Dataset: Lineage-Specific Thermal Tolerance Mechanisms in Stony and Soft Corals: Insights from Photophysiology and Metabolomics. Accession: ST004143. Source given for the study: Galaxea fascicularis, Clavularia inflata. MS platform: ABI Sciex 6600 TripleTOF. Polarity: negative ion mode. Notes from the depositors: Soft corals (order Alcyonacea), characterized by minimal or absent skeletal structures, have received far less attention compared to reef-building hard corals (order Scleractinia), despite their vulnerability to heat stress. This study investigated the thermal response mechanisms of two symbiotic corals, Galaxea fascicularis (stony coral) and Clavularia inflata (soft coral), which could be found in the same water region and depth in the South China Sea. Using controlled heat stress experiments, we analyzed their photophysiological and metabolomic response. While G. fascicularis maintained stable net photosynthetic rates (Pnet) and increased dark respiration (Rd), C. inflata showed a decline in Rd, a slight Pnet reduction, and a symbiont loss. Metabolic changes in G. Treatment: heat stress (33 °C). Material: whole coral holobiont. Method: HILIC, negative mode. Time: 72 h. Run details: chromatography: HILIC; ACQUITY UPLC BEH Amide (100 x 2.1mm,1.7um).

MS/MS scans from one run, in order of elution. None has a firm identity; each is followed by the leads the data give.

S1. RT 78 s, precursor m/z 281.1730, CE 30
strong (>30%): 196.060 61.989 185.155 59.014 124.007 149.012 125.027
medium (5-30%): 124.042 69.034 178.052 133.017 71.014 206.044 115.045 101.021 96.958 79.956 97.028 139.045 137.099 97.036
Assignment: By mass alone: 71.014 C3H3O2-, 59.014 C2H3O2-. No confident formula. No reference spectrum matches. The spectrum may be mixed.

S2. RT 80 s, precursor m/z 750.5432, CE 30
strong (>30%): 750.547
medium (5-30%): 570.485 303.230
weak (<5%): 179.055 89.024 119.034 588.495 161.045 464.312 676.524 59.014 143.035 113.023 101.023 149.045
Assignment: Neutral losses: C6H10O5 to 588.495, C6H12O6 to 570.485. Candidate ion formulas, none certain: C43H77NO7P- (100% of fragment height). The first would be C43H78NO7P as [M-H]-. Under C43H77NO7P-: fragments: 464.312 C23H47NO6P-, 303.230 C20H31O2-, 143.035 C6H7O4-, 119.034 C4H7O4-, 89.024 C3H5O3-, 59.014 C2H3O2-. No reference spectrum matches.

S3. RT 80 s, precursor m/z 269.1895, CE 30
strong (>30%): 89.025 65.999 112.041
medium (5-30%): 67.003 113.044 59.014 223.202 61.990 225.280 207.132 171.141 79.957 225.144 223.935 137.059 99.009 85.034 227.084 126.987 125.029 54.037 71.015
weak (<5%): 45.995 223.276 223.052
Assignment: Best ion formula, uncertain: C19H25O-. May be an in-source fragment. Much of the strong signal is not assigned to this ion.

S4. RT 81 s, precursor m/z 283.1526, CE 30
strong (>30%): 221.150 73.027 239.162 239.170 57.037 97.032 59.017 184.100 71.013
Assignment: Best ion formula, uncertain: C15H23O5-. The spectrum may be mixed.

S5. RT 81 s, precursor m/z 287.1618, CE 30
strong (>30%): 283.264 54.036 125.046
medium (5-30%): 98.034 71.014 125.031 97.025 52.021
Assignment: By mass alone: 71.014 C3H3O2-, 54.036 C3H4N-. No confident formula. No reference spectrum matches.

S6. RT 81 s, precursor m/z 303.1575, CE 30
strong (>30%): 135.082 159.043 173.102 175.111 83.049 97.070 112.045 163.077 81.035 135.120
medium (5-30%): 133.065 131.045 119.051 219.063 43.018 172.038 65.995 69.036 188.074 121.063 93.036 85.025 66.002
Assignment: Best ion formula, uncertain: C18H23O4-. This scan alone may not settle the call. Much of the strong signal is not assigned to this ion.

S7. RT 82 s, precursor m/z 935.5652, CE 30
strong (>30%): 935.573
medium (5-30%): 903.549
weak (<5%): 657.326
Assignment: Ion formula C48H89O13P2-; adduct and structure open. This scan alone may not settle the call. (p = 0.91).
Chance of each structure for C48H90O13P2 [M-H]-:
  CCCCCC=CCC=CCC=CCCCCC(=O)OCC(COP(=O)(O)OCC(O)COP(=O)(O)O)OC(=O)CCCCCCCCCCCCCCCCCCCCCCC: 18%
  CCCCCC=CCC=CCC=CCCCCC(=O)OC(COC(=O)CCCCCCCCCCCCCCCCCCCCCCC)COP(=O)(O)OCC(O)COP(=O)(O)O: 5%
  CCCCCC=CCC=CCC=CCCCCCCCCC(=O)OCC(COP(=O)(O)OCC(O)COP(=O)(O)O)OC(=O)CCCCCCCCCCCCCCCCCCC: 3%
  not listed: 74%

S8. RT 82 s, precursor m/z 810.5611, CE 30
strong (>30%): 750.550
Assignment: Likely formula C43H77NO9 ([M+CH3COO]-, ion C45H80NO11-). (p = 0.79)

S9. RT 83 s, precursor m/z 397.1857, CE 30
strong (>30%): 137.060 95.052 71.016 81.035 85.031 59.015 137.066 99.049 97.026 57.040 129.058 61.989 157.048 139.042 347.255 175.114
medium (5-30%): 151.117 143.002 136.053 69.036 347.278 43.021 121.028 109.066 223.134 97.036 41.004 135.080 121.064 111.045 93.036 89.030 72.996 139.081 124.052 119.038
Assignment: Assigned ions: 137.060 C8H9O2-, 81.035 C5H5O-. Best ion formula, uncertain: C20H29O8-.

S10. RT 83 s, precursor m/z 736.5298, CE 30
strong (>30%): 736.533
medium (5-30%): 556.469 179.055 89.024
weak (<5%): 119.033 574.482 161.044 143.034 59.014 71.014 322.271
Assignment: Neutral losses: C6H10O5 to 574.482, C6H12O6 to 556.469. Fragments: 574.482 C36H64NO4-, 556.469 C36H62NO3-, 179.055 C6H11O6-, 143.034 C6H7O4-, 119.033 C4H7O4-, 89.024 C3H5O3-. Best ion formula, uncertain: C42H74NO9-. (p = 0.84)

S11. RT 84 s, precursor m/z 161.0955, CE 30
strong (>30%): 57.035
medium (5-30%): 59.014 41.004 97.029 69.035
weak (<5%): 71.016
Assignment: Best ion formula, uncertain: C11H13O-. This ion alone may not settle the call. (p = 0.65) The spectrum may be mixed.

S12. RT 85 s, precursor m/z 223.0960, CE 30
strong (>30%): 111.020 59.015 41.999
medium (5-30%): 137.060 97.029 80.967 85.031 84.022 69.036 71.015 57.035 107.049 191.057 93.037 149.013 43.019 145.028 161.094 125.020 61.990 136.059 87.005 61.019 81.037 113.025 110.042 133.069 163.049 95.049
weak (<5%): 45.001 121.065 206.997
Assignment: Ion formula C12H15O4-; adduct and structure open. This scan alone may not settle the call. (p = 0.92)

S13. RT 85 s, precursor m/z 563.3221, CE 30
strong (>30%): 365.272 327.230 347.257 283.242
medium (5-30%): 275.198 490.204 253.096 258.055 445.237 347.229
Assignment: Assigned ions: 445.237 C29H33O4-, 365.272 C22H37O4-, 347.257 C22H35O3-, 327.230 C22H31O2-, 283.242 C21H31-. Best ion formula, uncertain: C31H47O9-. (p = 0.75).
Chance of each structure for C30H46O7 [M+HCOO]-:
  Cucurbitacin F, CC(C)(O)C=CC(=O)C(C)(O)C1C(O)CC2(C)C3CC=C4C(CC(O)C(O)C4(C)C)C3(C)C(=O)CC12C: 14%
  not listed: 86%

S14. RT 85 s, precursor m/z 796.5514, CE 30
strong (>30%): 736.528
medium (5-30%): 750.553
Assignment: Neutral losses: C2H4O2 to 736.528. Best ion formula, uncertain: C44H78NO11-. This ion alone may not settle the call. Much of the strong signal is not assigned to this ion.

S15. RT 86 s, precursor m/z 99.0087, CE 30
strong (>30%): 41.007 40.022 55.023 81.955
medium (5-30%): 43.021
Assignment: Likely formula C4H4O3 ([M-H]-, ion C4H3O3-). Much of the strong signal is not assigned to this ion.

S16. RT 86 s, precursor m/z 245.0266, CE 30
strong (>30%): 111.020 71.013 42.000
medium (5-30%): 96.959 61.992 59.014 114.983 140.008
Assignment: By mass alone: 71.013 C3H3O2-, 59.014 C2H3O2-. No confident formula. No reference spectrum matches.
